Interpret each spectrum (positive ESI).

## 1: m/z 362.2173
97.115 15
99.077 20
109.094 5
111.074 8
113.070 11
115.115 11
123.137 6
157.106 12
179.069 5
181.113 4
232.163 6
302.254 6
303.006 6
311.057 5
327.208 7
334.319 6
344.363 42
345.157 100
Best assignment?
Ion formula C17H32NO7+; adduct and structure open. A better scan would help confirm this. RT = 19.6 min

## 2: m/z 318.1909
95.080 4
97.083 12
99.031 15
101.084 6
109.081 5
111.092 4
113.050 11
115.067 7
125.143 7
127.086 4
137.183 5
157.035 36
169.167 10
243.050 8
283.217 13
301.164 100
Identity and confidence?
Neutral losses: NH3 to 301.164. Ion C15H28NO6+, likely [M+NH4]+ of C15H24O6; structure open. A better scan would help confirm this. (p = 0.84). RT = 19.6 min.
Chance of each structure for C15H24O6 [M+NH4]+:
  CC=COC1C(C2COC(C)(C)O2)OC2OC(C)(C)OC21, p=10%
  none of these, p=90%

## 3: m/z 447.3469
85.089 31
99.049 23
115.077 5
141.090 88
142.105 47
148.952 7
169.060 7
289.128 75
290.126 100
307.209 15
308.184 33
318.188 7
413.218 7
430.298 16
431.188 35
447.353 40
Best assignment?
Ion formula probably C28H47O4+. Some main peaks are unassigned, so the spectrum may be mixed. RT = 19.8 min

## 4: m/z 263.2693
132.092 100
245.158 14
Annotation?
Ion formula probably C14H35N2O2+. A better scan would help confirm this. Some main peaks are unassigned, so the spectrum may be mixed. RT = 19.8 min

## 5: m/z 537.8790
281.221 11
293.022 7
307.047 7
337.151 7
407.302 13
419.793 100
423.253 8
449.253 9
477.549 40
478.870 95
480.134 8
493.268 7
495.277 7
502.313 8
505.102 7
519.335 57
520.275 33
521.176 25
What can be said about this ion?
Likely inorganic or metal-containing ion. A better scan would help confirm this. (p = 0.78). RT = 19.9 min

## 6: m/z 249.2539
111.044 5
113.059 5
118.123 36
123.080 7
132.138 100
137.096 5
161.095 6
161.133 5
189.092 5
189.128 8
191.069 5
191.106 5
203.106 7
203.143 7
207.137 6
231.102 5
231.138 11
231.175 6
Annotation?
Low-mass fragments fit 132.138 C7H18NO+, 118.123 C6H16NO+. No formula scored well. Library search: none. RT = 19.9 min

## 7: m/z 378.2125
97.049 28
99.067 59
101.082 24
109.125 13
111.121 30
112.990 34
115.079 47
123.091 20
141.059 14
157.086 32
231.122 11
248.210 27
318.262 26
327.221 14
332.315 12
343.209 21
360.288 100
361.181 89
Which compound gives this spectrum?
Ion formula probably C17H32NO8+. A better scan would help confirm this. RT = 20.3 min

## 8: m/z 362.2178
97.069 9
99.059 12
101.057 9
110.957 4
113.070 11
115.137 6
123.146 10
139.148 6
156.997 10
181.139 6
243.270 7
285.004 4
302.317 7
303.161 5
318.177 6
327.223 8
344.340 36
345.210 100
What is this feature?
Ion formula C17H32NO7+; adduct and structure open. A better scan would help confirm this. RT = 20.4 min

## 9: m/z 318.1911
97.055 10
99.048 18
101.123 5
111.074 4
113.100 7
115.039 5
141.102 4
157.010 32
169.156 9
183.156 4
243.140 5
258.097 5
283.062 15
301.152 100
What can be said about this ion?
Ion formula C15H28NO6+; adduct and structure open. A better scan would help confirm this. RT = 20.4 min

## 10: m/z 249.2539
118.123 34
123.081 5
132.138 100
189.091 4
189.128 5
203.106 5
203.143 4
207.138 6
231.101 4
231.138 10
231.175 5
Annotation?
Low-mass fragments fit 132.138 C7H18NO+, 118.123 C6H16NO+. No formula scored well. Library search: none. RT = 20.5 min

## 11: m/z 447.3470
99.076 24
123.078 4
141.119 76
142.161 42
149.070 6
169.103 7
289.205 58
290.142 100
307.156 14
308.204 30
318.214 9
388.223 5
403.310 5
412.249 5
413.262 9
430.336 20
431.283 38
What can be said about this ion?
Ion formula probably C28H47O4+. A better scan would help confirm this. Some main peaks are unassigned, so the spectrum may be mixed. RT = 20.6 min

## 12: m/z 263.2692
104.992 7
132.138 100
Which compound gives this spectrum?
Ion formula probably C14H35N2O2+. (p = 0.74). RT = 20.6 min

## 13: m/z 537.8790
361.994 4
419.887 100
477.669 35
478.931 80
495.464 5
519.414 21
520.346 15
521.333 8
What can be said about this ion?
Likely inorganic or metal-containing ion. (p = 0.80). RT = 20.9 min

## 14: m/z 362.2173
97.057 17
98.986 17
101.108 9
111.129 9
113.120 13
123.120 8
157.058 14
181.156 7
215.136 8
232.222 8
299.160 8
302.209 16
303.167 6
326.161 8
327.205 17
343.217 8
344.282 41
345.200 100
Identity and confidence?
Ion formula C17H32NO7+; adduct and structure open. A better scan would help confirm this. RT = 20.9 min

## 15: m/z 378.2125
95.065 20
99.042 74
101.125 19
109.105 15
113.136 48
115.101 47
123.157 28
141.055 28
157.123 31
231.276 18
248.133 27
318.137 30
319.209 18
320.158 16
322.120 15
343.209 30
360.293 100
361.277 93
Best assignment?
Ion formula probably C17H32NO8+. A better scan would help confirm this. RT = 21.0 min

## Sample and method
Mass spectrometer: LTQ Velos ETD
Method: LC-MS/MS lipidomics positive mode
Run type: blank
Dataset: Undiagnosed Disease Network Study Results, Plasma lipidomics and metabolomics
